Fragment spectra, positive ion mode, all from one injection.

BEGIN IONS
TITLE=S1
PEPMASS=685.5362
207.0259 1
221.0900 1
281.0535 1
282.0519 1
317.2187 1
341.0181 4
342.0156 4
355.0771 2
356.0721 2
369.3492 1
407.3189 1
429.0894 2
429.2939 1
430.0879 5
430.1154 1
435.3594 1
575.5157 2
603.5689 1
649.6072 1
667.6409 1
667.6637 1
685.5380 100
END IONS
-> Best ion formula, uncertain: C41H74NaO6+. Another ion of the same compound would help confirm this. Observed at 512 s.

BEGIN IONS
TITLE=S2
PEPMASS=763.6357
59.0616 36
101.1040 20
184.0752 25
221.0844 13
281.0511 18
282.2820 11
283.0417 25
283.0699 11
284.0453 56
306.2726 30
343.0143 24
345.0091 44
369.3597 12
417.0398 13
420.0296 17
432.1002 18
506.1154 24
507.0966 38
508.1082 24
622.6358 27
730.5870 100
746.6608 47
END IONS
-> The ion is C49H83N2O4+. Another ion of the same compound would help confirm this. Observed at 515 s.

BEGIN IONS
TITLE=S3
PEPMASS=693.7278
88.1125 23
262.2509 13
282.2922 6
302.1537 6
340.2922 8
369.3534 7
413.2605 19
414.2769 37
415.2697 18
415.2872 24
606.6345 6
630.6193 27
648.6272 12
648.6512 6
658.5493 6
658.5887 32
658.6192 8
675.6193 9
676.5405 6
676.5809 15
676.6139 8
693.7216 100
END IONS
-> Fragments with one fitting formula: 88.1125 C5H14N+. No formula scored well. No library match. Observed at 517 s.

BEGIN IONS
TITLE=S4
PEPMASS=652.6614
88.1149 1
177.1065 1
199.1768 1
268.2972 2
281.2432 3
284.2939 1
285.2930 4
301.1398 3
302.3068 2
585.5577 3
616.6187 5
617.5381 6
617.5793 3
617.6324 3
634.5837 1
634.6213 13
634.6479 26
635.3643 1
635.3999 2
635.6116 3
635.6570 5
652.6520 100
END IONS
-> Losses from the precursor: H2O to 634.6479. Formula candidates: C42H86NO3+ (score 0.92, explains 42%). Top candidate: [M+H]+ of C42H85NO3. If C42H86NO3+: main product ions: 634.6479 C42H84NO2+, 302.3068 C18H40NO2+, 284.2939 C18H38NO+. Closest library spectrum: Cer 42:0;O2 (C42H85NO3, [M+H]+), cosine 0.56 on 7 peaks; too weak to name it. Observed at 519 s.

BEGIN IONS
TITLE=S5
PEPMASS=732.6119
173.1141 1
261.2202 1 C18H29O+
359.2874 1
411.3394 1
433.3282 5 C27H45O4+
435.3452 14 C27H47O4+
435.3698 3
437.3461 1
437.3738 6
461.3560 2
461.3796 1
465.4122 1
487.3825 1
573.4791 1
573.5039 2 C34H69O6+
599.5007 11 C39H67O4+
697.5623 2
697.5833 1
715.5765 6
715.6029 4
732.6121 100 precursor
END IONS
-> Best ion formula, uncertain: C45H82NO6+. This scan alone may not settle the call. Observed at 522 s.

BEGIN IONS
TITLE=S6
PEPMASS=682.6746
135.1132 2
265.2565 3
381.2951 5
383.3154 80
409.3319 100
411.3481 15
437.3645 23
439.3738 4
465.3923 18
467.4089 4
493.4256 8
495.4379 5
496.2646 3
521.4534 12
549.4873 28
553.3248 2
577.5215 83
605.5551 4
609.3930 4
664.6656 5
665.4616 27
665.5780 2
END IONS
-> The ion is C43H88NO4+. Observed at 530 s.

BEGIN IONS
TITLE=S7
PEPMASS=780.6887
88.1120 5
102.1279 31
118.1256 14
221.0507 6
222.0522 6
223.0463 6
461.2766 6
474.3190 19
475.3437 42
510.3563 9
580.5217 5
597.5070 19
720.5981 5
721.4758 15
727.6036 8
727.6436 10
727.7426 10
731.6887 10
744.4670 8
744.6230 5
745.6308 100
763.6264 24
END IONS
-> Fragments with one fitting formula: 102.1279 C6H16N+, 88.1120 C5H14N+. No formula scored well. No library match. Observed at 530 s.

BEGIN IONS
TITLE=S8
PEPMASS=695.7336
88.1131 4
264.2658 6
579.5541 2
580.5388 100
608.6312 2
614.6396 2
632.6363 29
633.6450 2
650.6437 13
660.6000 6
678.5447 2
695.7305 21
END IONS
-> Likely inorganic or metal-containing ion. Observed at 535 s.

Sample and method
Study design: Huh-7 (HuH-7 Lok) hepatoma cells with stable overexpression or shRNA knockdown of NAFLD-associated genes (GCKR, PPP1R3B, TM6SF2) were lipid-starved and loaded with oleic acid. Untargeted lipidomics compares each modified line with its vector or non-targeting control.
Run type: pooled QC
Method: positive mode QTOF lipidomics
Dataset: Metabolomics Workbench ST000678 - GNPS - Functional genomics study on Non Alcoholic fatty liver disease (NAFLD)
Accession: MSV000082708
